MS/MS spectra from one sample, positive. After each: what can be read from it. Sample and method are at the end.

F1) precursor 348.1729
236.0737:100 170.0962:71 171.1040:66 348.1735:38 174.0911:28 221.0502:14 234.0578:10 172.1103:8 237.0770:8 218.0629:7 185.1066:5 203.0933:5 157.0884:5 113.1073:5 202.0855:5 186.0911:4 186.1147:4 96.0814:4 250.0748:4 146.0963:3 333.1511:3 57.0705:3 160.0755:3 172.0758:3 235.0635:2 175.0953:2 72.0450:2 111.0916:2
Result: C18H26N3O2S+; most likely C18H25N3O2S as [M+H]+. No structure assigned. Class: Naphthalenes. (p = 0.87). RT 1474 s.
Fragment ions: 113.1073 C6H13N2+; 185.1066 C12H13N2+; 186.0911 C12H12NO+; 202.0855 C12H12NO2+; 218.0629 C12H12NOS+; 234.0578 C12H12NO2S+; 348.1735 precursor

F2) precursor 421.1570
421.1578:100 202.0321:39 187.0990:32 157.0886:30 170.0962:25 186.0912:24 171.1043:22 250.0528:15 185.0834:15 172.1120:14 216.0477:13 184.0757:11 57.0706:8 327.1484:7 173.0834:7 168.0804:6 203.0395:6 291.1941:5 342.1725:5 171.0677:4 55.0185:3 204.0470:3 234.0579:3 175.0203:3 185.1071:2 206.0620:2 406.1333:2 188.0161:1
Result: C24H25N2O3S+; most likely C24H24N2O3S as [M+H]+. No structure assigned. (p = 0.88). RT 1488 s.
Fragment ions: 55.0185 C3H3O+; 57.0706 C4H9+; 168.0804 C12H10N+; 172.1120 C12H14N+; 184.0757 C12H10NO+; 185.1071 C12H13N2+; 186.0912 C12H12NO+; 202.0321 C11H8NOS+; 216.0477 C12H10NOS+; 327.1484 C22H19N2O+; 421.1578 precursor

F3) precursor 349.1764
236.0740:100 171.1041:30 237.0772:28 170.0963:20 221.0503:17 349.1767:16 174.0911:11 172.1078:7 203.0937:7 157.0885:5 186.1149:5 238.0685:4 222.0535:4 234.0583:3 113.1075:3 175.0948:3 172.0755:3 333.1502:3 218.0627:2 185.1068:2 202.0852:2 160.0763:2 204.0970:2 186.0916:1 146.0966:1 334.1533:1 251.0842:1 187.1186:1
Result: C18H26N3O2S+; most likely C18H25N3O2S as [M+H]+. No structure assigned. What was isolated is the M+1 isotope of that ion. (p = 0.82). RT 1518 s.

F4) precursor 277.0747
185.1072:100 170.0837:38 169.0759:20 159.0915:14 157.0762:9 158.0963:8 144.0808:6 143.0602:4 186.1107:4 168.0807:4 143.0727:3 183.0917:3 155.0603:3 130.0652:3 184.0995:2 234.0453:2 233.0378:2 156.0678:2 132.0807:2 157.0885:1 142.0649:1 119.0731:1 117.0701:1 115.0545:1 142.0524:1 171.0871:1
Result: Reads as calcium adduct ion (CaC14H13N4+). (p = 0.53). RT 1534 s.

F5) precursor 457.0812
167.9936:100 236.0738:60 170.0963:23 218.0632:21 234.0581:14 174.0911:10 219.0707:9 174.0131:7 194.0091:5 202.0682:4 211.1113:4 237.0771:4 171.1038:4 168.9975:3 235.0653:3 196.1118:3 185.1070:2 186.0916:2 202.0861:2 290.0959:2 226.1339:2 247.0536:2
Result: Tentative composition C21H21N4O2S3+. (p = 0.88). RT 1526 s.
Fragment ions: 167.9936 C7H6NS2+; 194.0091 C9H8NS2+; 202.0682 C12H12NS+; 219.0707 C10H11N4S+

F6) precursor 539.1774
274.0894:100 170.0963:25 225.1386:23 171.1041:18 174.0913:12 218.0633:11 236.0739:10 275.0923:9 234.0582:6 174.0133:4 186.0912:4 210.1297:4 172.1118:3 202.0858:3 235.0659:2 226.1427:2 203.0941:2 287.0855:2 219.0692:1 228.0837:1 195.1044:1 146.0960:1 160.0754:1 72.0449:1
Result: Tentative composition C27H31N4O4S2+. (p = 0.55). RT 1546 s.
Fragment ions: 186.0912 C12H12NO+; 218.0633 C12H12NOS+

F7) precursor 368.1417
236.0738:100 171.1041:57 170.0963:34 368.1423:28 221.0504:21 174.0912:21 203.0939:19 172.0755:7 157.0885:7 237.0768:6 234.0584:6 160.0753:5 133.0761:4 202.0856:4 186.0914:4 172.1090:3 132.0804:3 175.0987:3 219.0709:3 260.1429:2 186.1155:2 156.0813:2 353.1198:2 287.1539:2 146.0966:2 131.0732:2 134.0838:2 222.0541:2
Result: Tentatively Cc1ccccc1C=NNS(=O)(=O)c1cccc2c(N(C)C)cccc12 or a related isomer (C20H21N3O2S, [M+H]+). (p = 0.50). RT 1500 s.
Fragment ions: 133.0761 C8H9N2+; 160.0753 C10H10NO+; 172.0755 C11H10NO+; 202.0856 C12H12NO2+; 368.1423 precursor

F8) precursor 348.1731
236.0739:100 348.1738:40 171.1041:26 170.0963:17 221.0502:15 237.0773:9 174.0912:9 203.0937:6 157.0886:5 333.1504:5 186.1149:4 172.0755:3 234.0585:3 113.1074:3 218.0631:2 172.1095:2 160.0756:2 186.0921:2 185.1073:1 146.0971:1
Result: C18H26N3O2S+; most likely C18H25N3O2S as [M+H]+. No structure assigned. (p = 0.89). RT 1533 s.

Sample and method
Source given for the study: environmental samples
Sample: method: carbonyl derivatization; material: fracking fluid
Project: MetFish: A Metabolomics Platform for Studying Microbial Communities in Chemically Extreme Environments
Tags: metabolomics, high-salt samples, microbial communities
